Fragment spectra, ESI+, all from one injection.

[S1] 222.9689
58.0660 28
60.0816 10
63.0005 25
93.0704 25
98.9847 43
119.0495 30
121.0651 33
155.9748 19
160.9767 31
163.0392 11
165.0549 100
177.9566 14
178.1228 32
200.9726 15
Ion formula C4H10Cl2O4P+; adduct and structure open. This scan alone may not settle the call. Some main peaks are unassigned, so the spectrum may be mixed. RT = 3.6 min

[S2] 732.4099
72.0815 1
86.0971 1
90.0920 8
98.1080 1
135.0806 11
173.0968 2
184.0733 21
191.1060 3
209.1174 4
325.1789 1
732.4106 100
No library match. No formula scored well. By mass alone: 135.0806 C9H11O+, 90.0920 C4H12NO+. RT = 3.6 min

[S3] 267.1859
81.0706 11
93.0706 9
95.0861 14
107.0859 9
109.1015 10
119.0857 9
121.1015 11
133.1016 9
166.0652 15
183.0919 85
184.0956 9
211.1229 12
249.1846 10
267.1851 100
Tentative composition C18H23N2+. (p = 0.53). RT = 3.4 min.
Assigned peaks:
81.0706: C6H9+
93.0706: C7H9+
95.0861: C7H11+
107.0859: C8H11+
109.1015: C8H13+
119.0857: C9H11+
121.1015: C9H13+
133.1016: C10H13+
166.0652: C12H8N+
183.0919: C12H11N2+ loss of C6H12
211.1229: C14H15N2+ loss of C4H8
267.1851: C18H23N2+ precursor
Chance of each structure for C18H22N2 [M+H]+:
CC(C)CC(C)N=C1C=CC(=Nc2ccccc2)C=C1: 8%
CCC(C)C(C)N=C1C=CC(=Nc2ccccc2)C=C1: 4%
something else: 88%

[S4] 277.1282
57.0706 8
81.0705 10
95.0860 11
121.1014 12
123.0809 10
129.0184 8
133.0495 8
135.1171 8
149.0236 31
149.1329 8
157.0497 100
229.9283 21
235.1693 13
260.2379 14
Tentatively Triethyl citrate, CCOC(=O)CC(O)(CC(=O)OCC)C(=O)OCC (C12H20O7, [M+H]+). (p = 0.58). RT = 3.6 min.
Assigned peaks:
57.0706: C4H9+
81.0705: C6H9+
95.0860: C7H11+
121.1014: C9H13+
123.0809: C8H11O+
129.0184: C5H5O4+
133.0495: C5H9O4+
135.1171: C10H15+
149.0236: C8H5O3+
157.0497: C7H9O4+
Chance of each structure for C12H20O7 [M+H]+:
Triethyl citrate, CCOC(=O)CC(O)(CC(=O)OCC)C(=O)OCC: 58%
diethyl 3-hydroxy-3-(2-methoxyacetyl)pentanedioate, CCOC(=O)CC(O)(CC(=O)OCC)C(=O)COC: 4%
something else: 38%

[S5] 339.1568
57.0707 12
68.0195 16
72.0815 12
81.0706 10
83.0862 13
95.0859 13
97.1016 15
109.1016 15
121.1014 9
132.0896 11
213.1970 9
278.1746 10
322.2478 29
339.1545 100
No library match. No formula scored well. By mass alone: 121.1014 C9H13+, 109.1016 C8H13+, 97.1016 C7H13+, 95.0859 C7H11+, 83.0862 C6H11+, 81.0706 C6H9+, 72.0815 C4H10N+, 57.0707 C4H9+. RT = 3.5 min

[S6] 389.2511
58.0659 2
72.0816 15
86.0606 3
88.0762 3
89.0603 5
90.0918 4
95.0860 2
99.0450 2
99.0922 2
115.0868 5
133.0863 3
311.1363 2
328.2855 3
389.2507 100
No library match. Formula candidates: C16H33N6O5+ (score 0.51, explains 90%). If right, neutral C16H32N6O5, [M+H]+. Assuming C16H33N6O5+: fragments: 133.0863 C6H13O3+, 115.0868 C5H11N2O+, 99.0922 C5H11N2+, 99.0450 C5H7O2+, 95.0860 C7H11+, 90.0918 C4H12NO+, 89.0603 C4H9O2+, 88.0762 C4H10NO+, 86.0606 C4H8NO+, 72.0816 C4H10N+, 58.0659 C3H8N+. RT = 3.4 min

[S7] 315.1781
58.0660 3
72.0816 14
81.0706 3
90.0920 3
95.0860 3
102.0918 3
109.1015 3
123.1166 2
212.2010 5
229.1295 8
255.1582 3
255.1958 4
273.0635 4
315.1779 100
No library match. No formula scored well. Neutral losses: C2H4O2 to 255.1582. By mass alone: 123.1166 C9H15+, 109.1015 C8H13+, 102.0918 C5H12NO+, 95.0860 C7H11+, 90.0920 C4H12NO+, 81.0706 C6H9+, 72.0816 C4H10N+, 58.0660 C3H8N+. RT = 3.4 min

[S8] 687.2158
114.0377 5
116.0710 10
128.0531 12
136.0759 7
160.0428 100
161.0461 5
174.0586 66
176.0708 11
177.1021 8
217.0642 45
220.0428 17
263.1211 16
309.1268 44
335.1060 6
Tentatively CC1(C)SC(C(NC(=O)Cc2ccccc2)C(=O)N2C(C(NC(=O)Cc3ccccc3)C(=O)O)SC(C)(C)C2C(=O)O)NC1C(=O)O or a related isomer (C32H38N4O9S2, [M+H]+). (p = 0.67). RT = 3.5 min.
Assigned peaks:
114.0377: C5H8NS+
116.0710: C5H10NO2+
128.0531: C6H10NS+
136.0759: C8H10NO+
160.0428: C6H10NO2S+
174.0586: C7H12NO2S+
176.0708: C10H10NO2+
177.1021: C10H13N2O+
263.1211: C14H19N2OS+
Chance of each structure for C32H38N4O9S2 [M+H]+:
CC1(C)SC(C(NC(=O)Cc2ccccc2)C(=O)N2C(C(NC(=O)Cc3ccccc3)C(=O)O)SC(C)(C)C2C(=O)O)NC1C(=O)O: 67%
something else: 33%

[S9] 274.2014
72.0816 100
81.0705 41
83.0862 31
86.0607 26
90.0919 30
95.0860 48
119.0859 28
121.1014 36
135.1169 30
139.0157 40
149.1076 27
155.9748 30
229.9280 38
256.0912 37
Tentative composition C14H28NO4+. (p = 0.79). RT = 3.5 min.
Assigned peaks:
72.0816: C4H10N+
81.0705: C6H9+
83.0862: C6H11+
86.0607: C4H8NO+
90.0919: C4H12NO+
95.0860: C7H11+
119.0859: C9H11+
121.1014: C9H13+
135.1169: C10H15+

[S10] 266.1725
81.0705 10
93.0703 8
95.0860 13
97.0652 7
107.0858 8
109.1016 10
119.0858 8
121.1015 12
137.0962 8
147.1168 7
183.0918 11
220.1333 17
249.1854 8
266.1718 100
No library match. No formula scored well. By mass alone: 109.1016 C8H13+, 97.0652 C6H9O+, 95.0860 C7H11+, 81.0705 C6H9+. RT = 3.5 min

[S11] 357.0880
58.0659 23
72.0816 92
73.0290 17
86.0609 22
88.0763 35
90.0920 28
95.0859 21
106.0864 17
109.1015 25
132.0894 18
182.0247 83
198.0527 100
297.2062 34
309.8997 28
Likely Penicillin G, CC1(C)SC2C(NC(=O)Cc3ccccc3)C(=O)N2C1C(=O)O or a close isomer (C16H18N2O4S, [M+Na]+). Likely class: Peptidomimetics. This ion alone may not settle the call. (p = 0.86). RT = 3.4 min.
Assigned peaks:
58.0659: C3H8N+
72.0816: C4H10N+
73.0290: C3H5O2+
86.0609: C4H8NO+
88.0763: C4H10NO+
90.0920: C4H12NO+
95.0859: C7H11+
106.0864: C4H12NO2+
109.1015: C8H13+
198.0527: C10H9NNaO2+

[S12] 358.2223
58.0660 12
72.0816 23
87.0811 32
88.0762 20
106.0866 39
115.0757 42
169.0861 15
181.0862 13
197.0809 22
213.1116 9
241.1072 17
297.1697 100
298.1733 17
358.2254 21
Tentative composition C18H32NO6+. (p = 0.54). RT = 3.6 min.
Assigned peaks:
58.0660: C3H8N+
72.0816: C4H10N+
87.0811: C5H11O+
88.0762: C4H10NO+
106.0866: C4H12NO2+
115.0757: C6H11O2+
169.0861: C9H13O3+
181.0862: C10H13O3+
197.0809: C10H13O4+
241.1072: C12H17O5+
297.1697: C16H25O5+ loss of C2H7NO
358.2254: C18H32NO6+ precursor

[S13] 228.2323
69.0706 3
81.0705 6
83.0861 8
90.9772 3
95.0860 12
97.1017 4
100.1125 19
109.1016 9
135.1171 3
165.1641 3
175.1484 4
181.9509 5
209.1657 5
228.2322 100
Tentative composition C14H30NO+. (p = 0.87). RT = 3.6 min.
Assigned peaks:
69.0706: C5H9+
81.0705: C6H9+
83.0861: C6H11+
95.0860: C7H11+
97.1017: C7H13+
109.1016: C8H13+
165.1641: C12H21+ loss of C2H9NO
228.2322: C14H30NO+ precursor

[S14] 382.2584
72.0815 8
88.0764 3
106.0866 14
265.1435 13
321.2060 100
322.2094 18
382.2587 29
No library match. Formula candidates: C21H36NO5+ (score 0.71, explains 81%). Assuming C21H36NO5+: fragments: 321.2060 C19H29O4+, 265.1435 C15H21O4+, 106.0866 C4H12NO2+, 72.0815 C4H10N+. RT = 3.6 min

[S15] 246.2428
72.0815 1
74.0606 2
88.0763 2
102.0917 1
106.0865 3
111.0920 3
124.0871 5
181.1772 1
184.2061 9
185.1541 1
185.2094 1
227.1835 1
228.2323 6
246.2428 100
C14H32NO2+; most likely C14H31NO2 as [M+H]+. No structure assigned. (p = 0.82). RT = 3.5 min.
Assigned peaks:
72.0815: C4H10N+
74.0606: C3H8NO+
88.0763: C4H10NO+
102.0917: C5H12NO+
106.0865: C4H12NO2+
184.2061: C12H26N+ loss of C2H6O2
228.2323: C14H30NO+ loss of H2O
246.2428: C14H32NO2+ precursor
Chance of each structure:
Myristic acid, CCCCCCCCCCCCCC(=O)O as [M+NH4]+: 11%
3-(undecylamino)propane-1,2-diol, CCCCCCCCCCCNCC(O)CO as [M+H]+: 5%
something else: 84%

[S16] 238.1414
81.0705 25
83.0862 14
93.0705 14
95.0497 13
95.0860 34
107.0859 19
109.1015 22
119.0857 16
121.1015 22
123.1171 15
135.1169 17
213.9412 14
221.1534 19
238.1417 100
[M+Na]+ of C11H21NO3, probably Ethyl 3-(N-butylacetamido)propionate, CCCCN(CCC(=O)OCC)C(C)=O. Likely class: Carboxylic acids and derivatives. This ion alone may not settle the call. (p = 0.89). RT = 3.6 min.
Assigned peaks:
81.0705: C6H9+
83.0862: C6H11+
93.0705: C7H9+
95.0497: C6H7O+
95.0860: C7H11+
107.0859: C8H11+
109.1015: C8H13+
119.0857: C9H11+
121.1015: C9H13+
123.1171: C9H15+
135.1169: C10H15+
238.1417: C11H21NNaO3+ precursor

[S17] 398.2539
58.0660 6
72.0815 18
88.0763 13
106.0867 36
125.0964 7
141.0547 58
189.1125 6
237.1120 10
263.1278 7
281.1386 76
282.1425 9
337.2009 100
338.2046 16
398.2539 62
Tentative composition C21H36NO6+. This scan alone may not settle the call. (p = 0.71). RT = 3.5 min.
Assigned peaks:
58.0660: C3H8N+
72.0815: C4H10N+
88.0763: C4H10NO+
106.0867: C4H12NO2+
125.0964: C8H13O+
141.0547: C7H9O3+
189.1125: C9H17O4+
237.1120: C13H17O4+
281.1386: C15H21O5+
337.2009: C19H29O5+ loss of C2H7NO
398.2539: C21H36NO6+ precursor

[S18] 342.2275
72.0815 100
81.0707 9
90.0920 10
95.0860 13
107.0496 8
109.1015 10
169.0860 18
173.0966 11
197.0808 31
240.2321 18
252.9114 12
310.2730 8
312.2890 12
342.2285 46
Tentative composition C18H32NO5+. (p = 0.78). RT = 3.6 min.
Assigned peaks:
72.0815: C4H10N+
81.0707: C6H9+
90.0920: C4H12NO+
95.0860: C7H11+
107.0496: C7H7O+
109.1015: C8H13+
169.0860: C9H13O3+
173.0966: C12H13O+
197.0808: C10H13O4+
240.2321: C15H30NO+
342.2285: C18H32NO5+ precursor

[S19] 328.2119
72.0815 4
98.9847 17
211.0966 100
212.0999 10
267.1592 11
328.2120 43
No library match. Formula candidates: C17H30NO5+ (score 0.69, explains 62%). If right, neutral C17H29NO5, [M+H]+. Assuming C17H30NO5+: main product ions: 267.1592 C15H23O4+, 211.0966 C11H15O4+. RT = 3.4 min

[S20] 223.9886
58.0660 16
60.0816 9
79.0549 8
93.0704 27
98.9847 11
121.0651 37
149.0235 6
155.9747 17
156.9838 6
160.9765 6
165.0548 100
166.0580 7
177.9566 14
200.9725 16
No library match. No formula scored well. RT = 3.6 min

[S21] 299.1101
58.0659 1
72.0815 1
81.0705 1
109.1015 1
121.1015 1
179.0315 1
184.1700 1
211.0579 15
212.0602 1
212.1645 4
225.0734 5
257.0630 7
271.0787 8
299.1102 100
[M+Na]+ of C12H20O7, probably Triethyl citrate, CCOC(=O)CC(O)(CC(=O)OCC)C(=O)OCC. Likely class: Carboxylic acids and derivatives. (p = 0.88). RT = 3.6 min.
Assigned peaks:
121.1015: C9H13+
211.0579: C8H12NaO5+ loss of C4H8O2
225.0734: C9H14NaO5+ loss of C3H6O2
257.0630: C9H14NaO7+ loss of C3H6
271.0787: C10H16NaO7+ loss of C2H4
299.1102: C12H20NaO7+ precursor
Chance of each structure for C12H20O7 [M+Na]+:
Triethyl citrate, CCOC(=O)CC(O)(CC(=O)OCC)C(=O)OCC: 88%
something else: 12%

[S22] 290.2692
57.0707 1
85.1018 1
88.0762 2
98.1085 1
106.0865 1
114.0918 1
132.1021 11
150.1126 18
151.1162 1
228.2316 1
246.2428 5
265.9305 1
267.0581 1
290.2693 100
Tentatively decyl-tris(2-hydroxyethyl)azanium, CCCCCCCCCC[N+](CCO)(CCO)CCO or a related isomer (C16H36NO3, [M]+). (p = 0.59). RT = 3.4 min.
Assigned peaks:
57.0707: C4H9+
85.1018: C6H13+
88.0762: C4H10NO+
106.0865: C4H12NO2+
114.0918: C6H12NO+
132.1021: C6H14NO2+
150.1126: C6H16NO3+
246.2428: C14H32NO2+ loss of C2H4O
290.2693: C16H36NO3+ precursor
Chance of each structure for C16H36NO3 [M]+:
decyl-tris(2-hydroxyethyl)azanium, CCCCCCCCCC[N+](CCO)(CCO)CCO: 59%
something else: 41%

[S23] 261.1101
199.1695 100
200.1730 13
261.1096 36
Tentative composition C13H18NaO4+. The call may need more than this one scan. Some main peaks are unassigned, so the spectrum may be mixed. RT = 3.7 min

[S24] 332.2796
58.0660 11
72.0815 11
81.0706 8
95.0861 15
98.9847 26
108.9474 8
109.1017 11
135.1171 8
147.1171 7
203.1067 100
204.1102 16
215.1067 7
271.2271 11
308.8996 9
Tentative composition C18H38NO4+. The call may need more than this one scan. RT = 3.6 min

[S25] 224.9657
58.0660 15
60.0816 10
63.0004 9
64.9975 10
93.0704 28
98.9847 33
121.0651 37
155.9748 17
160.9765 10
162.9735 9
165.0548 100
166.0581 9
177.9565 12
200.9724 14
Tentative composition C4H10Cl2O4P+. What was isolated is the M+2 isotope of that ion. RT = 3.6 min

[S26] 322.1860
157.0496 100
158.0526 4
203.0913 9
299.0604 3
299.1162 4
Tentative composition C14H28NO7+. (p = 0.50). RT = 3.6 min.
Assigned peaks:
157.0496: C7H9O4+
203.0913: C9H15O5+

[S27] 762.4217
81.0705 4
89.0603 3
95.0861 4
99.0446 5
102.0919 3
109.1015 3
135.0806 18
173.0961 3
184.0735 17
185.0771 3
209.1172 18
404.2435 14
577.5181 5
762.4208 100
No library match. No formula scored well. By mass alone: 135.0806 C9H11O+, 109.1015 C8H13+, 102.0919 C5H12NO+, 99.0446 C5H7O2+, 95.0861 C7H11+, 89.0603 C4H9O2+, 81.0705 C6H9+. Commonly read as 89.0603 (polyethylene glycol unit), though other structures fit. RT = 3.4 min

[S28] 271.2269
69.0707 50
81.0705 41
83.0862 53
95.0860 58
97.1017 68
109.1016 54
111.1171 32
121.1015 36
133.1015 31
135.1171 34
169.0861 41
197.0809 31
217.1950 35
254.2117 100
C16H31O3+; most likely C16H30O3 as [M+H]+. No structure assigned. (p = 0.83). RT = 3.6 min.
Assigned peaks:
69.0707: C5H9+
81.0705: C6H9+
83.0862: C6H11+
95.0860: C7H11+
97.1017: C7H13+
109.1016: C8H13+
111.1171: C8H15+
121.1015: C9H13+
133.1015: C10H13+
135.1171: C10H15+
217.1950: C16H25+ loss of 3 H2O

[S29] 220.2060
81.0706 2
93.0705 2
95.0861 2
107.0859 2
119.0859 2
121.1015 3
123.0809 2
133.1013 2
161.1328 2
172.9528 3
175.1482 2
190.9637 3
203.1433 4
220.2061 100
Tentative composition C15H26N+. RT = 3.6 min

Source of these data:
Species: Mus musculus
Acquired on: Q Exactive Plus
Treatment: acetamiprid
Strain: Neuro-2a
Material: cells
Data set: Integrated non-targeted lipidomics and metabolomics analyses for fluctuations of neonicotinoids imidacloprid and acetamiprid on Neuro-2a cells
